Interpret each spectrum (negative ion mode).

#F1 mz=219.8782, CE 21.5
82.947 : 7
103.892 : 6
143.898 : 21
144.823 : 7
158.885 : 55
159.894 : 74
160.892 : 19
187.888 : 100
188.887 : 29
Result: Reads as inorganic or metal-containing ion. Estimated probability 0.80. Retention 23.8 min.

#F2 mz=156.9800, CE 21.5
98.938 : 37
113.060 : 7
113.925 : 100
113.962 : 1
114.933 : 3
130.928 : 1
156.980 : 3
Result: Reads as inorganic or metal-containing ion. Estimated probability 0.80. Retention 23.8 min.

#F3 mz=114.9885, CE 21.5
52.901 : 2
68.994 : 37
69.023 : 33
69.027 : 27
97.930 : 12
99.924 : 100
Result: Reads as inorganic or metal-containing ion. This scan alone may not settle the call. Estimated probability 0.78. The spectrum may be mixed. Retention 23.8 min.

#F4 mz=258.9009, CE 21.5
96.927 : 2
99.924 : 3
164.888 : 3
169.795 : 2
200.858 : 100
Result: Reads as inorganic or metal-containing ion. This scan alone may not settle the call. Estimated probability 0.78. Retention 23.8 min.

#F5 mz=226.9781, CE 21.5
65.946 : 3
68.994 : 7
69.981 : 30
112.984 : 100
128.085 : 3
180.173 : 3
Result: Reads as inorganic or metal-containing ion. This scan alone may not settle the call. Estimated probability 0.78. Retention 23.8 min.

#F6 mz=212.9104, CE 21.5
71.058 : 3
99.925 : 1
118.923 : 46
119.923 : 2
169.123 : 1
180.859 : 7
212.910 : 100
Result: Reads as inorganic or metal-containing ion. Estimated probability 0.80. Retention 23.8 min.

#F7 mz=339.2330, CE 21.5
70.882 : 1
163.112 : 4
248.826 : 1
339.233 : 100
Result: Best ion formula, uncertain: C23H31O2-. Retention 23.8 min.

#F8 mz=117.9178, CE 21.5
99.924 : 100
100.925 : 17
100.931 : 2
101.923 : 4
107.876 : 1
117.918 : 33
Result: Reads as inorganic or metal-containing ion. This scan alone may not settle the call. Estimated probability 0.78. The spectrum may be mixed. Retention 23.8 min.

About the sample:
Source: Solanum lycopersicum
MS platform: Thermo Q Exactive Plus Orbitrap
Study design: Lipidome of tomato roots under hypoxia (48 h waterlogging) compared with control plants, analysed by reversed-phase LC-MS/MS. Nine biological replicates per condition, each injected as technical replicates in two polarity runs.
Strain: Moneymaker
Method: C30 reversed phase, negative mode
Extract: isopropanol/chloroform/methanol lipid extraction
Material: roots
Treatment: hypoxia (48 h waterlogging)
Title: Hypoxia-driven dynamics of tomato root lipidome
